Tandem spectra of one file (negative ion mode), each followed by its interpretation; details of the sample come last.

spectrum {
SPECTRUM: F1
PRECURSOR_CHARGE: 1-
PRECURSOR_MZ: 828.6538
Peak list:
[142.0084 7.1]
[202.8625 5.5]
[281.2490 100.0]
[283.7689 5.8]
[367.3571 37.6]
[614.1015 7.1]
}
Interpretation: A weak lead: PE 42:1, C47H92NO8P, [M-H]-. Confidence 0.54.
Assigned peaks: 281.2490 = C18H33O2-

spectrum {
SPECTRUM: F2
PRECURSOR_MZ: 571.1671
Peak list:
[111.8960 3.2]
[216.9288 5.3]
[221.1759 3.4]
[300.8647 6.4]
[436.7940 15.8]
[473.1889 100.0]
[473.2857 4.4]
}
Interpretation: Mass differences fit H3PO4 to 473.1889. Formula candidates: C18H36O18P-, score 0.68. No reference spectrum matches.

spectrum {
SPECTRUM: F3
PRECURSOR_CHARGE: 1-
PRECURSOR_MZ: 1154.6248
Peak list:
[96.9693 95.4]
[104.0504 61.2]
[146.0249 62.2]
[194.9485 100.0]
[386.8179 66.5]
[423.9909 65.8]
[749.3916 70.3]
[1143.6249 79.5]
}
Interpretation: Best ion formula, uncertain: C53H98NNaO22P-. This ion alone may not settle the call.

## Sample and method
Sample origin: Homo sapiens
Instrument: Thermo Q Exactive Orbitrap
Study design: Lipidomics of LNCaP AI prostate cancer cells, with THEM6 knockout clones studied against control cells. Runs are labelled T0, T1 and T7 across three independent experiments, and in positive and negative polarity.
Sample: material: LNCaP AI cells; method: negative polarity, reversed-phase C18; extract: butanol-methanol (1:1); strain: LNCaP AI; chromatography: Reversed phase; Acquity CSH C18 (100 x 2.1mm, 1.7um)
Data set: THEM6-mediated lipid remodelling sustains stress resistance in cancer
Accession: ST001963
